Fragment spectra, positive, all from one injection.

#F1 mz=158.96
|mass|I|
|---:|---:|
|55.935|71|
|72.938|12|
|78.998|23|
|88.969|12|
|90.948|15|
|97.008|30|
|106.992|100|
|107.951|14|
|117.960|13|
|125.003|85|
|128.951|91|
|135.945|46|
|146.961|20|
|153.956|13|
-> Likely inorganic or metal-containing ion. (p = 0.80). Retention 176 s.

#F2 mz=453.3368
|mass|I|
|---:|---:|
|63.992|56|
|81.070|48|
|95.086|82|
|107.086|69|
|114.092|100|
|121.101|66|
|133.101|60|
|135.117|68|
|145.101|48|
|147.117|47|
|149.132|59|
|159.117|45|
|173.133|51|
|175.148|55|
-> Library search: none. Formula: undetermined. By mass alone: 114.092 C6H12NO+, 107.086 C8H11+, 95.086 C7H11+, 81.070 C6H9+. Retention 176 s.

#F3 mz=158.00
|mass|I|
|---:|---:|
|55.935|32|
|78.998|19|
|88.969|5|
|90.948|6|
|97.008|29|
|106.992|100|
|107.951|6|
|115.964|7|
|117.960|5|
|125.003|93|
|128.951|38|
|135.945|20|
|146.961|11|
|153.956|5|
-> Likely inorganic or metal-containing ion. (p = 0.80). Retention 176 s.

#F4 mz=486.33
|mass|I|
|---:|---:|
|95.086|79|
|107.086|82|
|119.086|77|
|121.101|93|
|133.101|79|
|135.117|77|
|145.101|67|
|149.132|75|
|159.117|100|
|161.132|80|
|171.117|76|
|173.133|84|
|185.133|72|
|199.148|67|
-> Ion formula C30H45O5+; adduct and structure open. The selected precursor is its M+1 isotope peak. (p = 0.90). Retention 176 s.

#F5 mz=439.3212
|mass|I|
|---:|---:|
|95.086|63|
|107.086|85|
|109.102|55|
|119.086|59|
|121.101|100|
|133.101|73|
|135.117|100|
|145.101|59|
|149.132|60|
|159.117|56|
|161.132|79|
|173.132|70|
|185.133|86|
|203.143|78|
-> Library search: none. Formula: undetermined. By mass alone: 119.086 C9H11+, 109.102 C8H13+, 107.086 C8H11+, 95.086 C7H11+. Retention 177 s.

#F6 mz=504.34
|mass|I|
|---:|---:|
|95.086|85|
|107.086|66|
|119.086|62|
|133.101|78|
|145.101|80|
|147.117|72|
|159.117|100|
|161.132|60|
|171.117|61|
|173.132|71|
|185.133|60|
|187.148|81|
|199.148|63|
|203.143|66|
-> Likely formula C30H46O6 ([M+H]+, ion C30H47O6+). The selected precursor is its M+1 isotope peak. (p = 0.71). Retention 177 s.

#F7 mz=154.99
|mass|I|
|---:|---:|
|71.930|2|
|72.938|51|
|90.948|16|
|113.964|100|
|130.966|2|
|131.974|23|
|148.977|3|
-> Likely inorganic or metal-containing ion. (p = 0.80). Retention 177 s.

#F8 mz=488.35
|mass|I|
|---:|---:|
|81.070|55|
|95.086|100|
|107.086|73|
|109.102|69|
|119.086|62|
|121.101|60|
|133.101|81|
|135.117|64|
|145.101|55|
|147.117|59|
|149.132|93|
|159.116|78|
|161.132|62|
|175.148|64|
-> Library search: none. Formula: undetermined. By mass alone: 119.086 C9H11+, 109.102 C8H13+, 107.086 C8H11+, 95.086 C7H11+, 81.070 C6H9+. Retention 177 s.

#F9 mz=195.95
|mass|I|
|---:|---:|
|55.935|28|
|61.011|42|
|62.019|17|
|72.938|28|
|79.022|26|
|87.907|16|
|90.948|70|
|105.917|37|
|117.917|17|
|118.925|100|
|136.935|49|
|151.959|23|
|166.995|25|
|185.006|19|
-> Likely inorganic or metal-containing ion. (p = 0.80). Retention 178 s.

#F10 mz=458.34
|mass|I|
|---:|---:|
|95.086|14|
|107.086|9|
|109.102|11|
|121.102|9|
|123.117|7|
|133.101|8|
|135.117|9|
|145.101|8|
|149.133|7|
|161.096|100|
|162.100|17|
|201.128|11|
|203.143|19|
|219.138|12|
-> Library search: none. Formula: undetermined. By mass alone: 109.102 C8H13+, 107.086 C8H11+, 95.086 C7H11+. Retention 179 s.

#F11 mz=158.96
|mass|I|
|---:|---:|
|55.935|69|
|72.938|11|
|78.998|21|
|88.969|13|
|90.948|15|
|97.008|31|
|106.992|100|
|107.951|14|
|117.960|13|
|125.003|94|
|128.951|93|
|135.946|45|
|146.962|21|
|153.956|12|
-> Likely inorganic or metal-containing ion. (p = 0.80). Retention 180 s.

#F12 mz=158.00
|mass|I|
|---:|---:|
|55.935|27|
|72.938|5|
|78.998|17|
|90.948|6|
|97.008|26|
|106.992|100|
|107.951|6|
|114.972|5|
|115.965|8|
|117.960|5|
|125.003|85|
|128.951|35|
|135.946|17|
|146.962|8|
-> Likely inorganic or metal-containing ion. (p = 0.80). Retention 180 s.

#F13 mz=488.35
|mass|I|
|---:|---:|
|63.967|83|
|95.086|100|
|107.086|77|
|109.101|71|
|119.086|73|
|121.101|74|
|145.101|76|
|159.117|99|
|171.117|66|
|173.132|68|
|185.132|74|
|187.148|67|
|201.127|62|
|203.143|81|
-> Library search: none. Formula: undetermined. By mass alone: 171.117 C13H15+, 119.086 C9H11+, 109.101 C8H13+, 107.086 C8H11+, 95.086 C7H11+. Retention 181 s.

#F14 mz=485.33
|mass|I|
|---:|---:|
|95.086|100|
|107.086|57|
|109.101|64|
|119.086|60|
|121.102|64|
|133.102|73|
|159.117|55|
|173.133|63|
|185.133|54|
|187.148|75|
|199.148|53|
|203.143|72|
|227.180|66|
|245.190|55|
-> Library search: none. Formula: undetermined. By mass alone: 119.086 C9H11+, 109.101 C8H13+, 107.086 C8H11+, 95.086 C7H11+. Retention 181 s.

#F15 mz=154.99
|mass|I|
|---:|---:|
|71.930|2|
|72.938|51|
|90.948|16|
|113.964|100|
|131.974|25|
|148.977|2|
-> Likely inorganic or metal-containing ion. (p = 0.80). Retention 181 s.

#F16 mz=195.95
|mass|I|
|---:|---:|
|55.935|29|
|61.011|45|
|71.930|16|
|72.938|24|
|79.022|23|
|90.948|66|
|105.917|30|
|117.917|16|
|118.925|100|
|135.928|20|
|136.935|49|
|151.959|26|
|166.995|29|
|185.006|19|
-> Likely inorganic or metal-containing ion. (p = 0.80). Retention 182 s.

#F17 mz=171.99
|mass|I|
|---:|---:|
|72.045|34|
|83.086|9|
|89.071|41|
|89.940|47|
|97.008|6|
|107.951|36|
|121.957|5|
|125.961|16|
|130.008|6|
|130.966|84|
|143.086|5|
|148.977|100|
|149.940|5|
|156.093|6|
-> Likely inorganic or metal-containing ion. (p = 0.80). Retention 182 s.

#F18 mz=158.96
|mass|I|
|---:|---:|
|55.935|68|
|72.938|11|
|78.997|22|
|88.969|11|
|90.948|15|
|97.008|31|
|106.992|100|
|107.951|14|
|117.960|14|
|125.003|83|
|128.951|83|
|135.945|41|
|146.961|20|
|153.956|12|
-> Likely inorganic or metal-containing ion. (p = 0.80). Retention 184 s.

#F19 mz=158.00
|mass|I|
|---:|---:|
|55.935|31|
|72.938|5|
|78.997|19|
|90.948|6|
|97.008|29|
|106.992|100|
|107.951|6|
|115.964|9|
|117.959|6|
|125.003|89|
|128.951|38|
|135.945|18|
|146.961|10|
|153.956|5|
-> Likely inorganic or metal-containing ion. (p = 0.80). Retention 184 s.

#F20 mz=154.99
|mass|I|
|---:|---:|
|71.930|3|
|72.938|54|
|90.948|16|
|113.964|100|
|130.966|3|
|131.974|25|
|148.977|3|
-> Likely inorganic or metal-containing ion. (p = 0.80). Retention 185 s.

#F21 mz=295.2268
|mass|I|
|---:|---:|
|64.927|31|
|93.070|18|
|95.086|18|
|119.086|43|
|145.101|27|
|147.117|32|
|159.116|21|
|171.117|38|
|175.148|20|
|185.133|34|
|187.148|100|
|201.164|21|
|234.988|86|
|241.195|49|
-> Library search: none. Formula: undetermined. By mass alone: 119.086 C9H11+, 95.086 C7H11+, 93.070 C7H9+. Retention 186 s.

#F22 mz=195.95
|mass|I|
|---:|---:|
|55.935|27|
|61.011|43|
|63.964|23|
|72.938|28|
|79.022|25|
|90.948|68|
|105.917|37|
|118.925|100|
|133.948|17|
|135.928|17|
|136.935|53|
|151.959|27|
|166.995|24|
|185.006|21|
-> Likely inorganic or metal-containing ion. (p = 0.80). Retention 186 s.

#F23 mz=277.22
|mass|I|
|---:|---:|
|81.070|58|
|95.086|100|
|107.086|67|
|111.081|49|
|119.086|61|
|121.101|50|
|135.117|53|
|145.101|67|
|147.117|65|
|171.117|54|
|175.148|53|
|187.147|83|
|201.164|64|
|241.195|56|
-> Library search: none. Formula: undetermined. Retention 187 s.

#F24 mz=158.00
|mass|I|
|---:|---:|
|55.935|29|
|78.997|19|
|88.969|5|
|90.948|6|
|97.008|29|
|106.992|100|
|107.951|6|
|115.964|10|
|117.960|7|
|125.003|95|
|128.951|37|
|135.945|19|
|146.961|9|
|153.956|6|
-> Likely inorganic or metal-containing ion. (p = 0.80). Retention 187 s.

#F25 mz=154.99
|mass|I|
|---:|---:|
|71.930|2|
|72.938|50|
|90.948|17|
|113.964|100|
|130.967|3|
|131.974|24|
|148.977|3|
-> Likely inorganic or metal-containing ion. (p = 0.80). Retention 188 s.

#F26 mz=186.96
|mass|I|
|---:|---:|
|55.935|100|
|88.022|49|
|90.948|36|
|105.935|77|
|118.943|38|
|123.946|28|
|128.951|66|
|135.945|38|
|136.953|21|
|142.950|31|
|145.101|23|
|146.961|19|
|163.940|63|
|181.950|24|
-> Likely inorganic or metal-containing ion. (p = 0.80). Retention 188 s.

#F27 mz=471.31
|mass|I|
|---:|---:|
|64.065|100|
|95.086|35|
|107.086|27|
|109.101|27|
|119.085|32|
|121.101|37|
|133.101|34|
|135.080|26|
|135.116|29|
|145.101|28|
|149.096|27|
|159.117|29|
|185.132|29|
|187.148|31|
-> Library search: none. Formula: undetermined. By mass alone: 149.096 C10H13O+, 119.085 C9H11+, 109.101 C8H13+, 107.086 C8H11+, 95.086 C7H11+. Retention 189 s.

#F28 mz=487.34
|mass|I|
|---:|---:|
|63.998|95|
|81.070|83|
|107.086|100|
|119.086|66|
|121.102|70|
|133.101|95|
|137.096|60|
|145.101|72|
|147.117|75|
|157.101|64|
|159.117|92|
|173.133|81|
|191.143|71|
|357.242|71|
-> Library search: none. Formula: undetermined. By mass alone: 157.101 C12H13+, 119.086 C9H11+, 107.086 C8H11+, 81.070 C6H9+. Retention 190 s.

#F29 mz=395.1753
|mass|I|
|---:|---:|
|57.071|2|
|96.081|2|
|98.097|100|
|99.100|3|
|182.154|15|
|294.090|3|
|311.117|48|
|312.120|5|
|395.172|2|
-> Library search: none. Formula: undetermined. By mass alone: 98.097 C6H12N+. Retention 191 s.

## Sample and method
Source: Euphorbiaceae
MS platform: Q-Exactive Plus
Study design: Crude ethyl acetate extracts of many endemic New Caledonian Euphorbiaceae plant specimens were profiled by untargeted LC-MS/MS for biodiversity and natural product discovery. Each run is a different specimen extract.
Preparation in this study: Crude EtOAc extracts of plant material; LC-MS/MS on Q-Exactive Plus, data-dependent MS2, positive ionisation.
Extract: ethyl acetate
Material: plant crude extract
Setting: New Caledonia
Method: Q-Exactive Plus, ddMS2, positive mode
Dataset: New Caledonian Euphorbiaceae part2
MassIVE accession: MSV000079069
